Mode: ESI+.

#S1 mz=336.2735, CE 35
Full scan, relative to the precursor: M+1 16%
50.921, 83; 57.034, 212 [C3H5O+]; 57.071, 577 [C4H9+]; 59.050, 999 [C3H7O+]; 59.061, 368; 71.086, 475 [C5H11+]; 83.086, 176 [C6H11+]; 85.102, 514 [C6H13+]; 89.060, 83; 91.862, 154; 103.076, 667 [C5H11O2+]; 139.148, 117 [C10H19+ (loss of C7H19NO5)]; 157.123, 103 [C9H17O2+ (loss of C8H21NO3)]; 159.042, 83; 179.128, 147 [C8H19O4+ (loss of C9H19NO)]; 219.057, 100; 291.216, 137 [C15H31O5+ (loss of C2H7N)]; 295.087, 132
Annotation: Best ion formula, uncertain: C17H38NO5+. Confidence 0.88. Retention 1.5 min.

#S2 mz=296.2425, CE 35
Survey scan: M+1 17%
57.034, 67 [C3H5O+]; 59.050, 999 [C3H7O+]; 87.044, 47 [C4H7O2+]; 117.091, 478 [C6H13O2+ (loss of C8H21NO3)]; 175.133, 171; 251.185, 932 [C12H27O5+ (loss of C2H7N)]; 279.093, 61
Annotation: Best ion formula, uncertain: C14H34NO5+. Confidence 0.71. Retention 1.6 min.
Structure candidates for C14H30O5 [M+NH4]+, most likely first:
CCOCC(C)OCC(C)OCC(C)OCC(C)O: 27%
2-[2-[2-(2-ethoxypropoxy)propoxy]propoxy]propan-1-ol, CCOC(C)COC(C)COC(C)COC(C)CO: 8%
CCOCCCOCCCOCCCOCCCO (in silico): 3%
not listed: 62%

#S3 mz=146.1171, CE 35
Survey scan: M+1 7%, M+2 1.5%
60.081, 92 [C3H10N+ (loss of C4H6O2)]; 64.016, 62; 87.045, 999 [C4H7O2+ (loss of C3H9N)]; 91.862, 48; 123.964, 52; 146.117, 146 [C7H16NO2+ (precursor)]
Annotation: Tentatively Acetylcholine, CC(=O)OCC[N+](C)(C)C or a related isomer (C7H16NO2, [M]+). Likely class: Organonitrogen compounds. Confidence 0.52. Retention 1.6 min.
Structure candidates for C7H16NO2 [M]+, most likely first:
Acetylcholine, CC(=O)OCC[N+](C)(C)C: 35%
Deoxycarnitine, C[N+](C)(C)CCCC(=O)O: 5%
not listed: 60%

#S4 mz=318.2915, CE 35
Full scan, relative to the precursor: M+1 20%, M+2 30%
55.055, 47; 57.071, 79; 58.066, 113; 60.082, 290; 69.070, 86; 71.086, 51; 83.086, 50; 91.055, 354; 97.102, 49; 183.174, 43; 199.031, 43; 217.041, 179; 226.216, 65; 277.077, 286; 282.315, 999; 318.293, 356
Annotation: Ranked ion formulas (unconfirmed): C19H41ClN+ 0.18. Precursor loses HCl to 282.315. Fragments with one fitting formula: 91.055 C7H7+, 83.086 C6H11+, 71.086 C5H11+, 69.070 C5H9+, 60.082 C3H10N+, 58.066 C3H8N+, 57.071 C4H9+. Often a marker: 91.055 (benzyl or tropylium); isomers are possible. Retention 1.7 min.

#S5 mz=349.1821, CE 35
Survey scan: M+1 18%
58.066, 47; 61.899, 24; 66.895, 28; 69.071, 29 [C5H9+]; 91.055, 69 [C7H7+]; 119.086, 41 [C9H11+]; 181.803, 34; 349.183, 999 [C14H30NaO8+ (precursor)]
Annotation: [M+Na]+ of C14H30O8, probably heptaethylene glycol, OCCOCCOCCOCCOCCOCCOCCO. This ion alone may not settle the call. Confidence 0.87. Retention 1.7 min.

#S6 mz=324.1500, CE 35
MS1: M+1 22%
201.046, 142 [C12H10OP+ (loss of C8H13N)]; 219.057, 572; 279.093, 999 [C18H16OP+ (loss of C2H7N)]
Annotation: Best ion formula, uncertain: C20H23NOP+. Confidence 0.59. Retention 1.7 min.

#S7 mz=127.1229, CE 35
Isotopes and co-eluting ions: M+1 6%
51.156, 41; 53.857, 48; 58.066, 73 [C3H8N+ (loss of C4H7N)]; 80.320, 44; 83.704, 48; 84.081, 949 [C5H10N+ (loss of C2H5N)]; 87.692, 142; 102.541, 56; 110.194, 47; 127.123, 999 [C7H15N2+ (precursor)]
Annotation: Composition C7H15N2+; not identified further. Confidence 1.00. Retention 1.7 min.

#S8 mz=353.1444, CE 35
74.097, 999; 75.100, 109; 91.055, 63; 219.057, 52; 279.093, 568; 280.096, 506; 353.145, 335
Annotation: Fragments with one fitting formula: 91.055 C7H7+, 74.097 C4H12N+. The spectrum may be mixed. Retention 1.7 min.

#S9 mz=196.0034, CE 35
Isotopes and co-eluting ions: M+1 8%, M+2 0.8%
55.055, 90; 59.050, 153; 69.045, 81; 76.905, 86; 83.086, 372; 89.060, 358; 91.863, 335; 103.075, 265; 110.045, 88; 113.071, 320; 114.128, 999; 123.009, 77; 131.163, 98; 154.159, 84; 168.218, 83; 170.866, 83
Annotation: Likely inorganic or metal-containing ion. This scan alone may not settle the call. Confidence 0.78. Retention 1.8 min.

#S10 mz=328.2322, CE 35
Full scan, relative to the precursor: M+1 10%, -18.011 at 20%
58.066, 197; 59.050, 240 [C3H7O+]; 60.081, 120; 69.070, 126 [C5H9+]; 73.029, 333 [C3H5O2+]; 87.044, 97 [C4H7O2+]; 89.060, 999 [C4H9O2+]; 93.923, 102; 93.975, 82; 130.086, 125; 130.847, 83; 133.086, 582 [C6H13O3+ (loss of C8H21NO4)]; 158.906, 87; 177.112, 175 [C8H17O4+ (loss of C6H17NO3)]; 229.965, 83; 282.315, 364; 283.174, 755 [C12H27O7+ (loss of C2H7N)]; 328.234, 148 [C14H34NO7+ (precursor)]
Annotation: Best ion formula, uncertain: C14H34NO7+. This spectrum alone may not be enough to confirm it. Confidence 0.71. Retention 1.8 min.
Structure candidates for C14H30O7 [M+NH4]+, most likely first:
CCC(CO)(CO)COCCOCCOCCOCCO: 26%
not listed: 74%

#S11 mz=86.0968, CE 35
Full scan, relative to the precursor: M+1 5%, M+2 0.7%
56.050, 54 [C3H6N+ (loss of C2H6)]; 71.074, 589; 86.097, 999 [C5H12N+ (precursor)]
Annotation: Best ion formula, uncertain: C5H12N+. This scan alone may not settle the call. Confidence 0.82. Retention 1.9 min.
Structure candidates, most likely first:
n,n,n-trimethylethenaminium, C=C[N+](C)(C)C as [M]+: 12%
diethyl(methanidylidene)azanium, [CH-]=[N+](CC)CC as [M+H]+: 5%
not listed: 83%

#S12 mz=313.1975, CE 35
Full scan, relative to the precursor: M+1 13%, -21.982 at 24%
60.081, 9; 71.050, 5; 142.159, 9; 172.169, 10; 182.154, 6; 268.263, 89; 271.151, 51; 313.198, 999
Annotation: Best ion formula, uncertain: C15H30NaO5+. This scan alone may not settle the call. Retention 1.9 min.

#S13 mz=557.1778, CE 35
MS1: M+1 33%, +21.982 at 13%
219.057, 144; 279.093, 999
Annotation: Composition C36H31O2P2+; not identified further. Retention 1.9 min.

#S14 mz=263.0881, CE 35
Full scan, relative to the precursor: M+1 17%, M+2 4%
154.078, 26 [C12H10+•]; 185.042, 9 [C12H9S+ (loss of C6H6)]; 186.049, 37 [C12H10S+•]; 217.077, 6; 218.081, 6; 263.088, 999 [C18H15S+ (precursor)]
Annotation: Tentatively triphenylsulfonium, c1ccc([S+](c2ccccc2)c2ccccc2)cc1 or a related isomer (C18H15S, [M]+). Confidence 0.52. Retention 2.0 min.
Structure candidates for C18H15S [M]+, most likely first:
triphenylsulfonium, c1ccc([S+](c2ccccc2)c2ccccc2)cc1: 49%
not listed: 51%

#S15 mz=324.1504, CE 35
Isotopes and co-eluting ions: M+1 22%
201.046, 101 [C12H10OP+ (loss of C8H13N)]; 219.057, 429; 279.093, 999 [C18H16OP+ (loss of C2H7N)]
Annotation: Best ion formula, uncertain: C20H23NOP+. Confidence 0.59. Retention 2.1 min.

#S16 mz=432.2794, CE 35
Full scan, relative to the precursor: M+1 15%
87.045, 50 [C4H7O2+]; 89.060, 999 [C4H9O2+ from *CCOCCO]; 91.862, 61; 91.864, 46; 130.086, 124; 133.086, 770 [C6H13O3+ from *CCOCCOCCO]; 177.112, 287 [C8H17O4+ from *CCOCCOCCOCCO]; 221.138, 53 [C10H21O5+ from *CCOCCOCCOCCOCCO]; 371.226, 40 [C16H35O9+ from *OCCOCCOCCOCCOCCOCCOCCOCCO]; 415.253, 406 [C18H39O10+ (loss of NH3)]
Annotation: [M+NH4]+ of C18H38O10, probably Nonaethylene glycol, OCCOCCOCCOCCOCCOCCOCCOCCOCCO. Likely class: Organooxygen compounds. Confidence 0.85. Retention 2.2 min.
Structure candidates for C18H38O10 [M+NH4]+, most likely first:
Nonaethylene glycol, OCCOCCOCCOCCOCCOCCOCCOCCOCCO: 85%
not listed: 15%

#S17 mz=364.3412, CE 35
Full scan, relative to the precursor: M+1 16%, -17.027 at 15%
55.055, 262 [C4H7+]; 57.071, 871 [C4H9+]; 59.050, 390 [C3H7O+]; 71.086, 682 [C5H11+]; 74.097, 608; 81.012, 246; 85.102, 440 [C6H13+]; 89.060, 259; 103.076, 401 [C5H11O2+]; 151.096, 254 [C6H15O4+]; 155.070, 224; 179.128, 242 [C8H19O4+ (loss of C12H27N)]; 219.057, 225; 225.933, 193; 279.093, 999; 323.081, 294; 323.380, 239; 324.368, 200
Annotation: Best ion formula, uncertain: C20H46NO4+. This spectrum alone may not be enough to confirm it. Confidence 0.65. Retention 2.2 min.

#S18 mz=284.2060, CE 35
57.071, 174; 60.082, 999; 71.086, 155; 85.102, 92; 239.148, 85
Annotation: Fragments with one fitting formula: 85.102 C6H13+, 71.086 C5H11+, 60.082 C3H10N+, 57.071 C4H9+. The spectrum may be mixed. Retention 2.2 min.

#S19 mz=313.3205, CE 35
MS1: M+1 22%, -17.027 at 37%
57.071, 56 [C4H9+]; 58.066, 46 [C3H8N+]; 91.055, 106 [C7H7+]; 93.891, 40; 95.086, 85 [C7H11+]; 157.875, 46; 180.801, 42; 214.803, 42; 268.263, 999 [C17H34NO+ (loss of C2H7N)]; 271.151, 78; 313.321, 775 [C19H41N2O+ (precursor)]
Annotation: Likely formula C19H40N2O ([M+H]+, ion C19H41N2O+). Confidence 0.82. Retention 2.3 min.
Structure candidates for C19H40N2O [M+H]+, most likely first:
N-[3-(dimethylamino)propyl]tetradecanamide, CCCCCCCCCCCCCC(=O)NCCCN(C)C: 13%
not listed: 87%

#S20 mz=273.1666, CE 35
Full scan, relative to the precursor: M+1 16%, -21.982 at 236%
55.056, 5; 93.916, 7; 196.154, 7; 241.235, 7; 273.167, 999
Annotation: Composition C12H26NaO5+; not identified further. This ion alone may not settle the call. Retention 2.3 min.

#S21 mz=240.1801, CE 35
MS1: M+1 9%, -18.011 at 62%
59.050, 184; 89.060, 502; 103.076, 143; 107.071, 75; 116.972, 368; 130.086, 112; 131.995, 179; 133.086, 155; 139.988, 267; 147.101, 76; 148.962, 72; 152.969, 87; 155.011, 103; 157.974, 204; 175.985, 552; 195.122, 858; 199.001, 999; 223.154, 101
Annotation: Likely formula C10H22O5 ([M+NH4]+, ion C10H26NO5+). Much of the strong signal is not assigned to this ion. Retention 2.3 min.

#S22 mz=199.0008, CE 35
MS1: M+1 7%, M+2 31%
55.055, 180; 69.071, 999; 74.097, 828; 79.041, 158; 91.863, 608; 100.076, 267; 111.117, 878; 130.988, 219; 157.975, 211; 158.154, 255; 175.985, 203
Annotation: Unassigned. Retention 2.3 min.

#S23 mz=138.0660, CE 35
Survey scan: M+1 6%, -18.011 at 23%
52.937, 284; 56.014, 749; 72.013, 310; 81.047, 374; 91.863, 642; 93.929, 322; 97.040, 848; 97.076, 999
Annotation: Best ion formula, uncertain: C6H8N3O+. This spectrum alone may not be enough to confirm it. Retention 2.3 min.

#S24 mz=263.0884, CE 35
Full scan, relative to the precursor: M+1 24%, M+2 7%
62.025, 7; 91.863, 17; 94.087, 6; 124.950, 6; 152.062, 8; 153.069, 7; 154.078, 111 [C12H10+•]; 184.034, 8; 185.042, 41 [C12H9S+ (loss of C6H6)]; 186.049, 146 [C12H10S+•]; 195.802, 6; 217.078, 30; 218.081, 34; 263.089, 999 [C18H15S+ (precursor)]
Annotation: Tentatively triphenylsulfonium, c1ccc([S+](c2ccccc2)c2ccccc2)cc1 or a related isomer (C18H15S, [M]+). Confidence 0.51. Retention 2.3 min.
Structure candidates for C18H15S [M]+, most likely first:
triphenylsulfonium, c1ccc([S+](c2ccccc2)c2ccccc2)cc1: 48%
not listed: 52%

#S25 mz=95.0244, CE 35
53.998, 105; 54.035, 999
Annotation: Best ion formula, uncertain: C4H3N2O+. Possibly formed in the source. Much of the strong signal is not assigned to this ion. The spectrum may be mixed. Retention 2.3 min.

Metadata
Instrument: Thermo Q Exactive Orbitrap
Run details: run type: blank
Title: Metabolomic analysis of Axon Regeneration in Xenopus laevis Retina
Accession: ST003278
